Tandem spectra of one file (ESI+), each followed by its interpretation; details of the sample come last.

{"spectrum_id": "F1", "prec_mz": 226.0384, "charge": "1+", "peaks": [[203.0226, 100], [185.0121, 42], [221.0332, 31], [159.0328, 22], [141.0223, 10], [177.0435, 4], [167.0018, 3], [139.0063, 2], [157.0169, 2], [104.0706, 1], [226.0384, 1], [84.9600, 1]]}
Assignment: Likely calcium adduct ion: CaC8H12NO4+. Estimated probability 0.88. Elutes at 2.3 min.

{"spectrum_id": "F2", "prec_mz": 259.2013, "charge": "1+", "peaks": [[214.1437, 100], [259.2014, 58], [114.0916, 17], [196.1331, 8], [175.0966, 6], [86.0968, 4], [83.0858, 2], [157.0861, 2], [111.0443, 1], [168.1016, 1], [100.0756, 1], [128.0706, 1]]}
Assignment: Ion C13H27N2O3+, likely [M+H]+ of C13H26N2O3; structure open. Estimated probability 0.73. Elutes at 2.7 min.
Fragment ions: 114.0916: C6H12NO+ | 196.1331: C11H18NO2+ (C2H9NO lost) | 214.1437: C11H20NO3+ (C2H7N lost) | 259.2014: precursor

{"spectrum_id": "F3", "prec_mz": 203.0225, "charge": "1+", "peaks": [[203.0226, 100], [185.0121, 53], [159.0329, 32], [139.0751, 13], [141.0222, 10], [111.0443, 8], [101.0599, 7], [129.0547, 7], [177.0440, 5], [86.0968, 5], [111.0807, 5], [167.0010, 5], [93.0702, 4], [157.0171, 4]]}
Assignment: Ion C7H8ClN2O3+, likely [M+H]+ of C7H7ClN2O3; structure open. Estimated probability 0.80. Elutes at 2.3 min.
Fragment ions: 111.0443: C6H7O2+ (CHClN2O lost) | 141.0222: C6H6ClN2+ (CH2O3 lost) | 157.0171: C6H6ClN2O+ (CH2O2 lost) | 159.0329: C6H8ClN2O+ (CO2 lost) | 167.0010: C7H4ClN2O+ (2 H2O lost) | 185.0121: C7H6ClN2O2+ (H2O lost) | 203.0226: precursor

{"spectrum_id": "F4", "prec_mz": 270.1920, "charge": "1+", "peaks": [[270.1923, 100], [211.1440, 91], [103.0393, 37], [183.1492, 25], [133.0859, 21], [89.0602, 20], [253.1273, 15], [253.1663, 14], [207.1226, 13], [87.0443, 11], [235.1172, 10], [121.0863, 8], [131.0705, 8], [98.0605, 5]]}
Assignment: Ion C12H24N5O2+, likely [M+H]+ of C12H23N5O2; structure open. Estimated probability 0.71. Elutes at 2.3 min.
Candidates for C12H23N5O2 [M+H]+, with the chance of each: cyclo(L-Leu-Arg), CC(C)CC1NC(=O)C(CCCNC(=N)N)NC1=O: 30% | CCC(C)C1NC(=O)C(CCCNC(=N)N)NC1=O (in silico): 5% | something else: 65%
Fragment ions: 87.0443: C4H7O2+ | 98.0605: C5H8NO+ | 183.1492: C10H19N2O+ (C2H5N3O lost) | 211.1440: C11H19N2O2+ (CH5N3 lost) | 253.1663: C12H21N4O2+ (NH3 lost) | 270.1923: precursor

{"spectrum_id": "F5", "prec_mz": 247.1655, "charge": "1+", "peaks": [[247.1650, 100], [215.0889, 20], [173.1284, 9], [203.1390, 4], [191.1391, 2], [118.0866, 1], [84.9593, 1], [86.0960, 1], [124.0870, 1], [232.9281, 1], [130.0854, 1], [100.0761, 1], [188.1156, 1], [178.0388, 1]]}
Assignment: By mass alone: 173.1284 C8H17N2O2+, 124.0870 C6H10N3+, 118.0866 C5H12NO2+. Elutes at 0.6 min.

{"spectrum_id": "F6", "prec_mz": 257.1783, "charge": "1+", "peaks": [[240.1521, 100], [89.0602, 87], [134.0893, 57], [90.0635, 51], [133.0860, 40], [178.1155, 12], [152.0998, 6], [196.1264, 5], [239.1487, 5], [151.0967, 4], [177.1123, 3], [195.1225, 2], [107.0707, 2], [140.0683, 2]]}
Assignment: Losses from the precursor: NH3 to 240.1521. Elutes at 2.4 min.

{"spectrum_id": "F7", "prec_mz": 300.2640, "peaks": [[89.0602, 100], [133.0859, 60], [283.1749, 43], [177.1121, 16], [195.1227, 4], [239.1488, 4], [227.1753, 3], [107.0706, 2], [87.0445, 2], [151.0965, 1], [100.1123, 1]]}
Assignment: By mass alone: 89.0602 C4H9O2+. Elutes at 2.9 min.

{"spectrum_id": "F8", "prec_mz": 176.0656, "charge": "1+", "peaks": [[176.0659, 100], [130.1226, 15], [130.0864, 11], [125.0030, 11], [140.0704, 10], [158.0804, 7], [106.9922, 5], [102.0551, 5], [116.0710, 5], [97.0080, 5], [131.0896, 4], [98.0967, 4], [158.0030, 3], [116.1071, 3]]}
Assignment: By mass alone: 102.0551 C4H8NO2+. Elutes at 0.9 min.

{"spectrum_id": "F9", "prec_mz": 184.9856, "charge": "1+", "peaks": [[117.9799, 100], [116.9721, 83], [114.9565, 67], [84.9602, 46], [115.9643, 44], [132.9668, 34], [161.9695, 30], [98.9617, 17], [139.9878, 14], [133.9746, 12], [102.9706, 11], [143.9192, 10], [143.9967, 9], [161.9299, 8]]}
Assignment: Reads as inorganic or metal-containing ion. Estimated probability 0.80. Elutes at 0.6 min.

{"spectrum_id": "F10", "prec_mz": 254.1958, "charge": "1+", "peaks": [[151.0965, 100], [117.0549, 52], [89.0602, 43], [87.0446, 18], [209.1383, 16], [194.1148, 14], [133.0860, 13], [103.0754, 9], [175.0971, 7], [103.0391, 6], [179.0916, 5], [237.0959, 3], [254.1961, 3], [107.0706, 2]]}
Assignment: Losses from the precursor: C2H7N to 209.1383. By mass alone: 151.0965 C6H15O4+. Elutes at 2.8 min.

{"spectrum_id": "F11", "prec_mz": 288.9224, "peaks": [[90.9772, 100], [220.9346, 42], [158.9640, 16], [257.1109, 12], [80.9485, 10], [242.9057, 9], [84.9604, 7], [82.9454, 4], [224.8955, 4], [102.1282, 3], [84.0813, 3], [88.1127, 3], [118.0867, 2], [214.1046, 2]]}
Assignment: Reads as inorganic or metal-containing ion. Estimated probability 0.80. Elutes at 0.6 min.

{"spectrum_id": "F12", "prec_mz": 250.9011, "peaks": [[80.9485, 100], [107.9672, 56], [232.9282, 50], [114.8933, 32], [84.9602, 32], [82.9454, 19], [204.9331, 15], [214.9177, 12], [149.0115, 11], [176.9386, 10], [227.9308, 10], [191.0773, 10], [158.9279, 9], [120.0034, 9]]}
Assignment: Reads as inorganic or metal-containing ion. Estimated probability 0.65. Elutes at 0.6 min.

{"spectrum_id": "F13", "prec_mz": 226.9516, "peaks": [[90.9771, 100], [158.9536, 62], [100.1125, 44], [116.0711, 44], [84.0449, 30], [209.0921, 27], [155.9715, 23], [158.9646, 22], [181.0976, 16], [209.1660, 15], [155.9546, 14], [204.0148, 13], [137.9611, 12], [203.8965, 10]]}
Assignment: Not annotated. Elutes at 0.7 min.

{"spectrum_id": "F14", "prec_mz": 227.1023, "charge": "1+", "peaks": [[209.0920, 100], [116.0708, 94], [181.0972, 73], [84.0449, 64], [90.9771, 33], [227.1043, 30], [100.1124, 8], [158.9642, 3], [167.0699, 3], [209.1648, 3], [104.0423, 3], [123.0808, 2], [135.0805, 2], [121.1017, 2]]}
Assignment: Tentatively PyroGlu-Pro, O=C1CCC(C(=O)N2CCCC2C(=O)O)N1 or a related isomer (C10H14N2O4, [M+H]+). Class: Carboxylic acids and derivatives. Estimated probability 0.52. Elutes at 1.8 min.
Candidates for C10H14N2O4 [M+H]+, with the chance of each: PyroGlu-Pro, O=C1CCC(C(=O)N2CCCC2C(=O)O)N1: 52% | CC1=NC(C(=O)N2CCCC2C(=O)O)CO1: 5% | Cyclo(Pro-Glu), O=C(O)CCC1NC(=O)C2CCCN2C1=O: 3% | something else: 40%
Fragment ions: 84.0449: C4H6NO+ | 116.0708: C5H10NO2+ | 181.0972: C9H13N2O2+ (CH2O2 lost) | 209.0920: C10H13N2O3+ (H2O lost) | 227.1043: precursor

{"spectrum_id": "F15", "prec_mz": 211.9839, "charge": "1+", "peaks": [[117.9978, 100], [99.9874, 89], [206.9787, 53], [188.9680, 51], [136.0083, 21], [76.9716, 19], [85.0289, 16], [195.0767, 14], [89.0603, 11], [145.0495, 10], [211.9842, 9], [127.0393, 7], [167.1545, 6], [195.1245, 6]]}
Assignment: Not annotated. Elutes at 0.7 min.

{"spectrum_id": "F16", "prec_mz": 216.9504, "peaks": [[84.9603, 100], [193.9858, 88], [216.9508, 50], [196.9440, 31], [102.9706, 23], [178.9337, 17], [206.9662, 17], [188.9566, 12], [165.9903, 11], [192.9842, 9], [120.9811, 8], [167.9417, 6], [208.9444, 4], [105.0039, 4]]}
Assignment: Reads as inorganic or metal-containing ion. Estimated probability 0.80. Elutes at 0.5 min.

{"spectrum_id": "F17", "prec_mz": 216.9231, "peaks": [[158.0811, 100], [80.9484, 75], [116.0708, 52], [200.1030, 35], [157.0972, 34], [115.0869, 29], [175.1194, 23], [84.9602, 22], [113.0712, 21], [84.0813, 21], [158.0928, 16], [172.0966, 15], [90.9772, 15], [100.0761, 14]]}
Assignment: Likely salt cluster ion: C2O2ClF3Na3+. A better scan would help confirm this. Estimated probability 0.95. Elutes at 0.6 min.

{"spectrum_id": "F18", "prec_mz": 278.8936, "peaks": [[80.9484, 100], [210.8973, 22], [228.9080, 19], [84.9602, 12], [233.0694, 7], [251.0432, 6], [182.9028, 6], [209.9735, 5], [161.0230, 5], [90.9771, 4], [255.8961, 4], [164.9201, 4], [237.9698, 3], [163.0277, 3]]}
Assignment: Reads as inorganic or metal-containing ion. Estimated probability 0.65. Elutes at 0.6 min.

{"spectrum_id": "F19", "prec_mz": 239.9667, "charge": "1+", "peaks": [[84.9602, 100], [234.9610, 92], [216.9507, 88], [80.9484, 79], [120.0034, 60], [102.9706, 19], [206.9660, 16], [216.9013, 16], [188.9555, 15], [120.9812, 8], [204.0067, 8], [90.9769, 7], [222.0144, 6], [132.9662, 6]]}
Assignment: Reads as inorganic or metal-containing ion. Estimated probability 0.80. Elutes at 0.6 min.

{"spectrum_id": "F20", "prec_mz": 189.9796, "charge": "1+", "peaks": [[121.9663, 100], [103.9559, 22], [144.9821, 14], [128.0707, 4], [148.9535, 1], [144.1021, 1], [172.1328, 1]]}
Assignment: Reads as inorganic or metal-containing ion. Estimated probability 0.80. Elutes at 0.7 min.

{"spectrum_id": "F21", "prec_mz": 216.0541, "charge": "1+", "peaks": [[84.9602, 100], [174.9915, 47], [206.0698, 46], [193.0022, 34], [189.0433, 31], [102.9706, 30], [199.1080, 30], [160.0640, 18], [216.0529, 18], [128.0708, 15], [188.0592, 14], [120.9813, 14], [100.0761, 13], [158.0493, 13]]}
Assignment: Likely calcium adduct ion: CaC7H14NO4+. Estimated probability 0.73. Elutes at 0.9 min.

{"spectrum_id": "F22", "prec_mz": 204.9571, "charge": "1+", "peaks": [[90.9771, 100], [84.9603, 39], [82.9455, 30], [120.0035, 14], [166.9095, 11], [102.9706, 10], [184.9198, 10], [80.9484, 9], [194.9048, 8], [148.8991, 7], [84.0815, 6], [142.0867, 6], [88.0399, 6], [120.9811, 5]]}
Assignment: Reads as inorganic or metal-containing ion. Estimated probability 0.65. Elutes at 0.6 min.

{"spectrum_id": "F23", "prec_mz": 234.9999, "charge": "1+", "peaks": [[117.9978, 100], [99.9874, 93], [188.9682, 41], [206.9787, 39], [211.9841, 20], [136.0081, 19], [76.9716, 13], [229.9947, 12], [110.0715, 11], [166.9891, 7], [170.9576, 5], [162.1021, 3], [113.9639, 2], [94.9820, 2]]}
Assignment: Reads as inorganic or metal-containing ion. Estimated probability 0.80. Elutes at 0.7 min.

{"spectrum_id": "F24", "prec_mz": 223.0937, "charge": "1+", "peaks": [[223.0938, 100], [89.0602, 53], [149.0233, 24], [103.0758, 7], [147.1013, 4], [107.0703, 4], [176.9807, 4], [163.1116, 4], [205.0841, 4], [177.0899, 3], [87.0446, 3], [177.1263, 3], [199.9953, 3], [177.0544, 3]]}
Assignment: Tentative composition C10H16NaO4+. This spectrum alone may not be enough to confirm it. Estimated probability 0.67. Elutes at 3.1 min.
Fragment ions: 87.0446: C4H7O2+ | 89.0602: C4H9O2+ | 103.0758: C5H11O2+ | 107.0703: C4H11O3+ | 147.1013: C7H15O3+ (C3HNaO lost) | 205.0841: C10H14NaO3+ (H2O lost) | 223.0938: precursor

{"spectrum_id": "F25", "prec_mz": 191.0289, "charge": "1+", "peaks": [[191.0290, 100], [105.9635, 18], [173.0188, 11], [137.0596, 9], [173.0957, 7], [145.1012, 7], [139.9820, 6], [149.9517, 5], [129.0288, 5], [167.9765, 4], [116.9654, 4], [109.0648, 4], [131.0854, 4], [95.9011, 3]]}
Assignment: Losses from the precursor: H2O to 173.0188. Elutes at 2.2 min.

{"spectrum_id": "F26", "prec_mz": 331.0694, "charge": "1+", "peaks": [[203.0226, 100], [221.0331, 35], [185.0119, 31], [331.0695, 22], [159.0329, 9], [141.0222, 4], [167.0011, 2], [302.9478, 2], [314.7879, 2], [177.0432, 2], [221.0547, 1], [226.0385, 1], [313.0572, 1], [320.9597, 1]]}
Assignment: Losses from the precursor: C6H10O4 to 185.0119. Elutes at 2.3 min.

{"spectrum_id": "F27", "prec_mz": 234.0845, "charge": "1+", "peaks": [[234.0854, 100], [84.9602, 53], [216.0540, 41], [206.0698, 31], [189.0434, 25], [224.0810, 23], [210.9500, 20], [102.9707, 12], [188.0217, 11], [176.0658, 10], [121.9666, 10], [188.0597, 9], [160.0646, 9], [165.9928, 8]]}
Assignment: Ion formula C9H13N3NaO3+; adduct and structure open. This ion alone may not settle the call. Some main peaks are unassigned, so the spectrum may be mixed. Elutes at 0.9 min.

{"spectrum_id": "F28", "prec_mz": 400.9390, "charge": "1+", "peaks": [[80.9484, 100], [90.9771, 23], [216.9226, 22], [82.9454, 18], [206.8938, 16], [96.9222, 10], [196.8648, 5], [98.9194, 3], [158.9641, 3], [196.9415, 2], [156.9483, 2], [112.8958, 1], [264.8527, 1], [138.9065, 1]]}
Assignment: Reads as inorganic or metal-containing ion. Estimated probability 0.80. Elutes at 0.6 min.

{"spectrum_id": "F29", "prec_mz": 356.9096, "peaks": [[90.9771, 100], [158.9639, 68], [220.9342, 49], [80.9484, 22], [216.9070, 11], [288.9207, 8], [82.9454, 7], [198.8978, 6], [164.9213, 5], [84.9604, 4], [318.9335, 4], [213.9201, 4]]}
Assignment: Reads as inorganic or metal-containing ion. Estimated probability 0.80. Elutes at 0.7 min.

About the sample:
MS platform: Q Exactive
Method: C18 reverse phase, Q Exactive
Run type: blank
Project: DOM samples from Aruba 2019
